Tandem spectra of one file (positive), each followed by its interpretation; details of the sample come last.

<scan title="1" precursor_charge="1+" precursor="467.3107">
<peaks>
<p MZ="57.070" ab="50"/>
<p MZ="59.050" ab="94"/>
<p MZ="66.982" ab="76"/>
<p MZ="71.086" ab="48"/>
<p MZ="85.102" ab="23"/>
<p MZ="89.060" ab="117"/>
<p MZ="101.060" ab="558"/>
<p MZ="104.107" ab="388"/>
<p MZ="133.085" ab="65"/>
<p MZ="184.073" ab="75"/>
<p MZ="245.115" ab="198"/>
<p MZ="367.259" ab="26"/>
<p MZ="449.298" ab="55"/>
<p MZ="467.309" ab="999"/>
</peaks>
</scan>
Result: Tentative formulas, best first: C25H43N2O6+, score 0.88. The first would be C25H42N2O6 as [M+H]+. Assuming C25H43N2O6+: fragments: 367.259 C20H35N2O4+, 245.115 C10H17N2O5+, 104.107 C5H14NO+, 101.060 C5H9O2+, 85.102 C6H13+, 71.086 C5H11+, 59.050 C3H7O+, 57.070 C4H9+. RT = 23.7 min

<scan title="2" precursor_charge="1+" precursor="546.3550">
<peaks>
<p MZ="86.097" ab="89" assignment="C5H12N+"/>
<p MZ="89.060" ab="52"/>
<p MZ="104.107" ab="168" assignment="C5H14NO+"/>
<p MZ="146.982" ab="44"/>
<p MZ="184.073" ab="999" assignment="C5H15NO4P+"/>
</peaks>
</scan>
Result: Likely the lipid LPC 20:3 (C28H52NO7P, [M+H]+). Estimated probability 0.70. RT = 23.8 min

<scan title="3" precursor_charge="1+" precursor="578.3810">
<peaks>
<p MZ="86.097" ab="68" assignment="C5H12N+"/>
<p MZ="104.107" ab="210" assignment="C5H14NO+"/>
<p MZ="184.073" ab="999" assignment="C5H15NO4P+"/>
</peaks>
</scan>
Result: Likely formula C29H56NO8P ([M+H]+, ion C29H57NO8P+). Likely class: Glycerophospholipids. Estimated probability 0.79. RT = 23.9 min

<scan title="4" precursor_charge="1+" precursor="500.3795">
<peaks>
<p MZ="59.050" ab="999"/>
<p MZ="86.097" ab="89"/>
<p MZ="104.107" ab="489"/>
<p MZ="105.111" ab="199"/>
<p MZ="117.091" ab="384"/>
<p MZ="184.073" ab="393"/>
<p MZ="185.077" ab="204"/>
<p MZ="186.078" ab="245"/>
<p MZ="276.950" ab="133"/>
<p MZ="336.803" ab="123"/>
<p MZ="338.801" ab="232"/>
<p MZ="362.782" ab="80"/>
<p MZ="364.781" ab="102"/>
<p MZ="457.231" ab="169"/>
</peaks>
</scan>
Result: Small ions: 117.091 C6H13O2+, 104.107 C5H14NO+, 86.097 C5H12N+, 59.050 C3H7O+. RT = 23.9 min

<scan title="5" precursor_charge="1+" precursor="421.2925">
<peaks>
<p MZ="57.071" ab="106" assignment="C4H9+"/>
<p MZ="69.070" ab="57" assignment="C5H9+"/>
<p MZ="71.086" ab="61" assignment="C5H11+"/>
<p MZ="83.086" ab="64" assignment="C6H11+"/>
<p MZ="85.102" ab="29" assignment="C6H13+"/>
<p MZ="89.060" ab="370"/>
<p MZ="97.101" ab="29" assignment="C7H13+"/>
<p MZ="104.107" ab="60"/>
<p MZ="133.086" ab="208"/>
<p MZ="184.073" ab="51" assignment="C9H12O4+•"/>
<p MZ="266.894" ab="26"/>
<p MZ="341.266" ab="80"/>
<p MZ="359.248" ab="53"/>
<p MZ="421.292" ab="999" assignment="C23H42NaO5+ precursor"/>
</peaks>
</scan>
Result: Ion formula probably C23H42NaO5+. Estimated probability 0.76. RT = 24.1 min

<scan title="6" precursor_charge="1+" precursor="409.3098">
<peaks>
<p MZ="57.071" ab="94" assignment="C4H9+"/>
<p MZ="59.050" ab="178" assignment="C3H7O+"/>
<p MZ="69.070" ab="64" assignment="C5H9+"/>
<p MZ="81.070" ab="119" assignment="C6H9+"/>
<p MZ="89.060" ab="65"/>
<p MZ="95.086" ab="80" assignment="C7H11+"/>
<p MZ="101.060" ab="999" assignment="C5H9O2+"/>
<p MZ="109.101" ab="70" assignment="C8H13+"/>
<p MZ="137.133" ab="131" assignment="C10H17+"/>
<p MZ="177.164" ab="59" assignment="C13H21+"/>
<p MZ="271.169" ab="176"/>
<p MZ="353.247" ab="70" assignment="C24H33O2+ (loss of C4H8)"/>
<p MZ="391.298" ab="69"/>
<p MZ="409.310" ab="711" assignment="C28H41O2+ precursor"/>
</peaks>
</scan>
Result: Ion formula probably C28H41O2+. Estimated probability 0.59. RT = 24.2 min

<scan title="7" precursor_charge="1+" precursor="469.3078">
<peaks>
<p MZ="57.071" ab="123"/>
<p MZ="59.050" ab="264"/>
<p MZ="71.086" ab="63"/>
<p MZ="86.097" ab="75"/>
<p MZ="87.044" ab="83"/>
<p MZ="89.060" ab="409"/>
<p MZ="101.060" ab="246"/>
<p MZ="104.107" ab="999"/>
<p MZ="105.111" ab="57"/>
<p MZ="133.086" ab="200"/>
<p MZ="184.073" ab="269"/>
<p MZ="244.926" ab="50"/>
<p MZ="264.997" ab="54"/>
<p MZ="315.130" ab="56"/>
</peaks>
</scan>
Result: Small ions: 104.107 C5H14NO+, 101.060 C5H9O2+, 89.060 C4H9O2+, 87.044 C4H7O2+, 86.097 C5H12N+, 71.086 C5H11+, 59.050 C3H7O+, 57.071 C4H9+. RT = 24.3 min

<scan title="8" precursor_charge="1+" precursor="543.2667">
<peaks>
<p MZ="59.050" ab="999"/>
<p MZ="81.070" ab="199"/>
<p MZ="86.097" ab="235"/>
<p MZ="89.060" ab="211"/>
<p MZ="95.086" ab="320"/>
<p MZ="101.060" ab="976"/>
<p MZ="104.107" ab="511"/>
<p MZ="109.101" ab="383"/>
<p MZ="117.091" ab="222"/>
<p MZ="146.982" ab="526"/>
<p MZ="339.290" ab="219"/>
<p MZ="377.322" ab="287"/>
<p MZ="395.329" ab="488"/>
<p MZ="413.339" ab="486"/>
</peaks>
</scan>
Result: Small ions: 117.091 C6H13O2+, 109.101 C8H13+, 104.107 C5H14NO+, 101.060 C5H9O2+, 95.086 C7H11+, 89.060 C4H9O2+, 86.097 C5H12N+, 81.070 C6H9+, 59.050 C3H7O+. RT = 24.4 min

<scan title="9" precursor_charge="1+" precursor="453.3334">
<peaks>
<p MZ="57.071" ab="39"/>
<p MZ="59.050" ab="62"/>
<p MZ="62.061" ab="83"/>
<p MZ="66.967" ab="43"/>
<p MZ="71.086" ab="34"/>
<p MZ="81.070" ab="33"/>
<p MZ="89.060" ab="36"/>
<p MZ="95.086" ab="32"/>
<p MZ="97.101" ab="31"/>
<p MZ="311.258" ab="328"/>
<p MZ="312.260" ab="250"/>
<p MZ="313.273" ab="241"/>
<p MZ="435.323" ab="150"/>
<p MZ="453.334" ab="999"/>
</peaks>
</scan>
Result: Small ions: 97.101 C7H13+, 95.086 C7H11+, 89.060 C4H9O2+, 81.070 C6H9+, 71.086 C5H11+, 62.061 C2H8NO+, 59.050 C3H7O+, 57.071 C4H9+. RT = 24.4 min

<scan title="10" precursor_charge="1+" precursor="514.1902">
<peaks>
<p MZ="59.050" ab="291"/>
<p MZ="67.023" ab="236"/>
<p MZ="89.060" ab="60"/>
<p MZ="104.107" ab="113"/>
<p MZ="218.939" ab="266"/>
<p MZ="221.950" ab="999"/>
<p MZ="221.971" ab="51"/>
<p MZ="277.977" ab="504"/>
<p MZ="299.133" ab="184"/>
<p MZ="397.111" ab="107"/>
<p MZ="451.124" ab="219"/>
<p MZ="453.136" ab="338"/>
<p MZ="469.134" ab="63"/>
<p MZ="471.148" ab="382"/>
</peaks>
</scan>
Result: Small ions: 104.107 C5H14NO+, 89.060 C4H9O2+. RT = 24.6 min

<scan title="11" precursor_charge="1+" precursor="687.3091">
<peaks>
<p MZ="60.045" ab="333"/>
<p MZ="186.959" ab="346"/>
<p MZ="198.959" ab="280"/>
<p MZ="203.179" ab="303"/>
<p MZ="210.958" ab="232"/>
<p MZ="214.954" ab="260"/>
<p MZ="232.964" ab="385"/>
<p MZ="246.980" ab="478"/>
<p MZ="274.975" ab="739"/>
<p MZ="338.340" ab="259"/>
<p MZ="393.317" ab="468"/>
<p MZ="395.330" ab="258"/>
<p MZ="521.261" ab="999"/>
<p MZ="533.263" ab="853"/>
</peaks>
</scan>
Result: Small ions: 60.045 C2H6NO+. RT = 24.6 min

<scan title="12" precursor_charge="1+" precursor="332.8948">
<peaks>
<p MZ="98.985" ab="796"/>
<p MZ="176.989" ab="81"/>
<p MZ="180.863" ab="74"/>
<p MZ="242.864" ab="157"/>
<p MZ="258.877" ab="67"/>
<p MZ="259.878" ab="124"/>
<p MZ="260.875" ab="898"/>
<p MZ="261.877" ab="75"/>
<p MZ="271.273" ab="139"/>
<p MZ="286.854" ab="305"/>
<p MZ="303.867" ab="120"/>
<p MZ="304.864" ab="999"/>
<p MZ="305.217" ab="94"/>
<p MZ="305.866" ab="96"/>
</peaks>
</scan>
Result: Reads as inorganic or metal-containing ion. Estimated probability 0.80. RT = 24.7 min

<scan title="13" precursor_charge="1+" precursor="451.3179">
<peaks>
<p MZ="57.071" ab="10" assignment="C4H9+"/>
<p MZ="62.061" ab="34"/>
<p MZ="66.966" ab="12"/>
<p MZ="66.970" ab="9"/>
<p MZ="69.070" ab="9" assignment="C5H9+"/>
<p MZ="81.070" ab="12" assignment="C6H9+"/>
<p MZ="89.060" ab="14"/>
<p MZ="95.086" ab="10" assignment="C7H11+"/>
<p MZ="104.107" ab="9"/>
<p MZ="135.117" ab="9" assignment="C10H15+"/>
<p MZ="155.010" ab="14"/>
<p MZ="280.263" ab="15"/>
<p MZ="311.258" ab="225" assignment="C19H35O3+"/>
<p MZ="451.318" ab="999" assignment="C28H44NaO3+ precursor"/>
</peaks>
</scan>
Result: Likely formula C28H44O3 ([M+Na]+, ion C28H44NaO3+). This ion alone may not settle the call. Estimated probability 0.86. RT = 24.7 min

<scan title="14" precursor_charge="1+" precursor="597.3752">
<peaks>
<p MZ="59.050" ab="19" assignment="C3H7O+"/>
<p MZ="89.060" ab="118"/>
<p MZ="96.126" ab="16"/>
<p MZ="101.060" ab="35" assignment="C5H9O2+"/>
<p MZ="104.108" ab="78"/>
<p MZ="112.106" ab="16"/>
<p MZ="133.087" ab="33"/>
<p MZ="136.146" ab="19"/>
<p MZ="248.127" ab="18"/>
<p MZ="517.343" ab="26"/>
<p MZ="538.764" ab="21"/>
<p MZ="597.377" ab="999" assignment="C34H54NaO7+ precursor"/>
</peaks>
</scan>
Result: Ion formula probably C34H54NaO7+. This ion alone may not settle the call. Estimated probability 0.68. RT = 24.9 min

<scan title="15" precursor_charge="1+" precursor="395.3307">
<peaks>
<p MZ="57.071" ab="167" assignment="C4H9+"/>
<p MZ="59.050" ab="358" assignment="C3H7O+"/>
<p MZ="69.070" ab="999" assignment="C5H9+"/>
<p MZ="81.070" ab="183" assignment="C6H9+"/>
<p MZ="83.086" ab="157" assignment="C6H11+"/>
<p MZ="87.045" ab="151"/>
<p MZ="89.060" ab="205"/>
<p MZ="95.086" ab="254" assignment="C7H11+"/>
<p MZ="109.101" ab="421" assignment="C8H13+"/>
<p MZ="111.117" ab="867" assignment="C8H15+"/>
<p MZ="261.083" ab="183"/>
<p MZ="340.799" ab="279"/>
<p MZ="377.320" ab="210"/>
<p MZ="395.331" ab="790" assignment="C28H43O+ precursor"/>
</peaks>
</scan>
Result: Ion formula probably C28H43O+. Estimated probability 0.81. RT = 25.0 min

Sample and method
Organism: Bathymodiolus azoricus
Mass spectrometer: Q Exactive
Preparation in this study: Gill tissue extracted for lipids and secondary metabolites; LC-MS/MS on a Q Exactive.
Run details: material: gill tissue
Dataset: Bathymodiolus comp
